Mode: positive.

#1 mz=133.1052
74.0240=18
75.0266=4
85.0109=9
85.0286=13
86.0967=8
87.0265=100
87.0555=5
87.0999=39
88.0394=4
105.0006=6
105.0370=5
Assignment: Ion formula probably C6H14NO2+. What was isolated is the M+1 isotope of that ion. RT 82 s.

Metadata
Species: Solanum lycopersicum
Instrument: Q Exactive
Run details: material: Endocarp; extract: methanol-water (1:1); method: Scherzo column, positive ESI, Q Exactive
Study: Tomato Endophyte Positive Mode
